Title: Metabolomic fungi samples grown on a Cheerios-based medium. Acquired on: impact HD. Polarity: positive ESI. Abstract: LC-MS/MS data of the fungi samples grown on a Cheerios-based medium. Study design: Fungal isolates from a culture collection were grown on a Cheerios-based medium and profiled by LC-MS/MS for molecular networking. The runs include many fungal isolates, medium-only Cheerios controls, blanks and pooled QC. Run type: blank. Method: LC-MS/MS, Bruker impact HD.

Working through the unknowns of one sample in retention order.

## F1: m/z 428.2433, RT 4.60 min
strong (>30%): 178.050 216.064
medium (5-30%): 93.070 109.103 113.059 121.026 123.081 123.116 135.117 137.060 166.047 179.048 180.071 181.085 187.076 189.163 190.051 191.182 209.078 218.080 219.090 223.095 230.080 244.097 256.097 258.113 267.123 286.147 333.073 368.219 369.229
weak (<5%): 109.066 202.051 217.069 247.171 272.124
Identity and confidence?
[M+H]+ of C25H33NO5; probably Stachybomycin E, CC(=O)OC1CCC2(C)C(CCC(C)C23Cc2c(O)cc4c(c2O3)CN=C4O)C1(C)C or a near isomer. Class: Isoindoles and derivatives.
Assigned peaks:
- 93.070 = C7H9+
- 109.066 = C7H9O+
- 113.059 = C6H9O2+
- 123.116 = C9H15+
- 135.117 = C10H15+
- 178.050 = C9H8NO3+
- 179.048 = C13H7O+
- 187.076 = C12H11O2+
- 189.163 = C14H21+
- 216.064 = C12H10NO3+
- 218.080 = C12H12NO3+
- 230.080 = C13H12NO3+
- 244.097 = C14H14NO3+
- 256.097 = C15H14NO3+
- 258.113 = C15H16NO3+
- 368.219 = C23H30NO3+

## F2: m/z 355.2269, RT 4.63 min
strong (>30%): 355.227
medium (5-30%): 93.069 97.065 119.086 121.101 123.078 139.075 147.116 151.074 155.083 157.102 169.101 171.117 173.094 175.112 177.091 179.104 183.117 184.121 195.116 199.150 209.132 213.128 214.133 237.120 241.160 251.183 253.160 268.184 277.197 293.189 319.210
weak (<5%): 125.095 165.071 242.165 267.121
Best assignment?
Best ion formula, uncertain: C23H31O3+.
Assigned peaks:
- 93.069 = C7H9+
- 97.065 = C6H9O+
- 119.086 = C9H11+
- 121.101 = C9H13+
- 125.095 = C8H13O+
- 139.075 = C8H11O2+
- 147.116 = C11H15+
- 151.074 = C9H11O2+
- 157.102 = C12H13+
- 169.101 = C13H13+
- 171.117 = C13H15+
- 175.112 = C12H15O+
- 177.091 = C11H13O2+
- 183.117 = C14H15+
- 195.116 = C15H15+
- 209.132 = C16H17+
- 213.128 = C15H17O+
- 241.160 = C17H21O+
- 253.160 = C18H21O+
- 293.189 = C21H25O+
- 355.227 = precursor
Ranked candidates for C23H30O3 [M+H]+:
- Melengestrol, C=C1CC2C3C=C(C)C4=CC(=O)CCC4(C)C3CCC2(C)C1(O)C(C)=O: 6%
- CC12CCC(CO)=CC1=CCC1C2=CCC2(C)C1CCC21CCC(=O)O1: 5%
- CC(=O)C12OC1(C)CC1C3C=C(C)C4=CC(=O)CCC4(C)C3CCC12C: 4%
- something else: 85%

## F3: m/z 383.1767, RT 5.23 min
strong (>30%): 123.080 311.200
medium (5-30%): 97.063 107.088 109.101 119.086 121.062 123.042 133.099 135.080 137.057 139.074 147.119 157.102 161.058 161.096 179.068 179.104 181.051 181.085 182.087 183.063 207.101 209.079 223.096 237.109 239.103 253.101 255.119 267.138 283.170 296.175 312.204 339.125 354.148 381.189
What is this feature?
By mass alone: 119.086 C9H11+, 109.101 C8H13+.

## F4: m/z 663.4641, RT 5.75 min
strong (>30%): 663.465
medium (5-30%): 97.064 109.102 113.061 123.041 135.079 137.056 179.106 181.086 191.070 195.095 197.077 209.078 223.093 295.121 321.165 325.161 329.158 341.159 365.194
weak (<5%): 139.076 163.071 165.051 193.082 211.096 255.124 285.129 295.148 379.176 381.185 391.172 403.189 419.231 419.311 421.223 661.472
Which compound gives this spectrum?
By mass alone: 113.061 C6H9O2+, 109.102 C8H13+.
